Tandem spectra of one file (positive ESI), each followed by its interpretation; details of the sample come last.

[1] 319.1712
163.0718 999
225.1099 836 C8H13N6O2+ (C3H10O3 lost)
164.0754 472
151.0728 305
279.0987 287
171.0356 233
181.0808 231
257.2320 211
83.0220 209
239.1225 209
271.1471 205
301.1563 198
252.9067 178
294.0290 172
269.1341 161 C10H17N6O3+ (CH6O2 lost)
276.0934 152
207.0272 146
226.1098 146
137.9589 135
257.2799 124
176.0899 122
279.9423 113
227.9869 111
287.1441 107 C10H19N6O4+ (CH4O lost)
215.9607 104
167.1456 102
ID: Ion C11H23N6O5+, likely [M+H]+ of C11H22N6O5; structure open. This scan alone may not settle the call. Eluted at 2.6 min.
Chance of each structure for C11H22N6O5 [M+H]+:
  COCN(CO)c1nc(NCO)nc(N(COC)COC)n1 (0.28)
  COCNc1nc(N(CO)COC)nc(N(CO)COC)n1 (0.17)
  not listed (0.55)

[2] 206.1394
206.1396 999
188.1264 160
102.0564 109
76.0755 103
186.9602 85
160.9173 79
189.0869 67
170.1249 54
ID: The ion is C9H20NO4+. This scan alone may not settle the call. Eluted at 2.7 min.

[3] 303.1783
195.1006 999 C9H13N3O2+•
165.0865 539 C5H13N2O4+
271.1520 281 C10H19N6O3+ (CH4O lost)
163.0707 144 C5H11N2O4+
172.9437 143
272.1570 143 C10H20N6O3+•
239.1218 119
167.0165 105
196.0971 99
232.0724 94
212.9352 69
209.1184 66
107.0492 61 C7H7O+
286.0500 54
276.0938 48
ID: Ion formula probably C11H23N6O4+. This scan alone may not settle the call. Eluted at 2.7 min.

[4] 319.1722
225.1125 999
163.0722 868
257.1353 660 C9H17N6O3+ (C2H6O2 lost)
195.0994 445 C9H13N3O2+•
181.0815 439 C5H13N2O5+
301.1560 281
165.0813 242
287.1450 236 C10H19N6O4+ (CH4O lost)
166.0921 222
277.9087 203
305.1613 199
164.0824 176 C8H10N3O+
152.0665 154 C3H10N3O4+
287.1064 154
135.1142 133
227.1239 133 C8H15N6O2+ (C3H8O3 lost)
278.9262 115
317.2287 115
317.1361 111
314.8441 94
296.0288 84
308.6706 57
317.3159 49
ID: Ion formula probably C11H23N6O5+. Eluted at 2.7 min.
Chance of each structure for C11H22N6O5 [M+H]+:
  COCN(CO)c1nc(NCO)nc(N(COC)COC)n1 (0.08)
  COCNc1nc(N(CO)COC)nc(N(CO)COC)n1 (0.04)
  not listed (0.88)

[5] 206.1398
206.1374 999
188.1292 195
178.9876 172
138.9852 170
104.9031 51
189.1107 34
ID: Ion formula probably C9H20NO4+. Eluted at 2.9 min.

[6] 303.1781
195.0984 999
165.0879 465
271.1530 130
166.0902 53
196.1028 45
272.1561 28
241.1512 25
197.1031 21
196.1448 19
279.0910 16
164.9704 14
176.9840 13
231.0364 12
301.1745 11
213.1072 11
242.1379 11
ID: The ion is C11H23N6O4+. Eluted at 2.7 min.

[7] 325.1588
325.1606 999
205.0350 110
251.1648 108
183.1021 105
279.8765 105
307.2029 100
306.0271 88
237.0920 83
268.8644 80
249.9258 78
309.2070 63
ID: Ion formula probably C11H22N6NaO4+. Another ion of the same compound would help confirm this. Eluted at 2.8 min.

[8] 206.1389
206.1388 999 precursor
188.1286 231 C9H18NO3+ (H2O lost)
102.0553 62 C4H8NO2+
186.9521 58
190.0879 55
145.0126 15
ID: Tentatively Dexpanthenol, CC(C)(CO)C(O)C(=O)NCCCO or a related isomer (C9H19NO4, [M+H]+). Eluted at 2.7 min.
Chance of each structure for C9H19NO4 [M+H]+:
  Dexpanthenol, CC(C)(CO)C(O)C(=O)NCCCO (0.43)
  2-propylazepane-3,4,5,6-tetrol, CCCC1NCC(O)C(O)C(O)C1O (0.05)
  not listed (0.52)

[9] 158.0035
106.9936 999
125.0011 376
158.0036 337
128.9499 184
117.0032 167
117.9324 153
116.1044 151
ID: Likely inorganic or metal-containing ion. This scan alone may not settle the call. Eluted at 2.6 min.

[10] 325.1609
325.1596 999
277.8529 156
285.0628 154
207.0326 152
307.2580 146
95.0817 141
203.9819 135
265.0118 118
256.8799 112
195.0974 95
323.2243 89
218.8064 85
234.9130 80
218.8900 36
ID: Ion formula probably C11H22N6NaO4+. Another ion of the same compound would help confirm this. Eluted at 2.8 min.

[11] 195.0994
165.0894 999 C8H14NaO2+ (CH2O lost)
195.1005 312 precursor
128.9466 232
135.0435 225
141.9787 177
165.0516 146 C7H10NaO3+ (C2H6 lost)
177.0389 126
149.1313 95
ID: Ion C9H16NaO3+, likely [M+Na]+ of C9H16O3; structure open. This scan alone may not settle the call. Eluted at 2.8 min.

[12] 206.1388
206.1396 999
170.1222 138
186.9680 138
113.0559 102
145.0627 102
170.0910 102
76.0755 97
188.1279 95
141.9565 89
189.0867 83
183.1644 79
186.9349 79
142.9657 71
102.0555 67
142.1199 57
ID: The ion is C9H20NO4+. Eluted at 2.7 min.

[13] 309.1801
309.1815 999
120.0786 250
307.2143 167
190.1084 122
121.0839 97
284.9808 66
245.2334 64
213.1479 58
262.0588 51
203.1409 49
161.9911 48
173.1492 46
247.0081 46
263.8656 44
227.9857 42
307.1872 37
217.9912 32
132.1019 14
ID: Ion C16H25N2O4+, likely [M+H]+ of C16H24N2O4; structure open. Eluted at 2.9 min.

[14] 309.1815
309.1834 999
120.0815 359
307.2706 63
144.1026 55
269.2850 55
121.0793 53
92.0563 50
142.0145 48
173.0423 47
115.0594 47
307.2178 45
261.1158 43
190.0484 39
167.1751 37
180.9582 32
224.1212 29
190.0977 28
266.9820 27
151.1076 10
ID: Fragments with one fitting formula: 144.1026 C7H14NO2+, 142.0145 C5H4NO4+, 120.0815 C8H10N+. Ranked ion formulas (unconfirmed): C16H25N2O4+ 0.08. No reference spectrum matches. Eluted at 2.9 min.

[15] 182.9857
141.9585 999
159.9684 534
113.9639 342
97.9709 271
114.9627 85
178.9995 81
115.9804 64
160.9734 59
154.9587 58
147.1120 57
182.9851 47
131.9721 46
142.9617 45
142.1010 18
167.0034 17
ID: Likely inorganic or metal-containing ion. Eluted at 2.8 min.

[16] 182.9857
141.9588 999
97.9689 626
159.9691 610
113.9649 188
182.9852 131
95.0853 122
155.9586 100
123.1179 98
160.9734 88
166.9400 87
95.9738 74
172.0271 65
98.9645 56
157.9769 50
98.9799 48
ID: Likely inorganic or metal-containing ion. Eluted at 2.8 min.

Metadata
Organism or sample type: Homo sapiens
MS platform: maXis
Sample metadata: material: saliva; method: C18 reverse phase, ESI positive, maXis; dentition stage: Mixed; extract: methanol-water (4:1); clinical group: severe dental caries
Data set: Children Saliva
MassIVE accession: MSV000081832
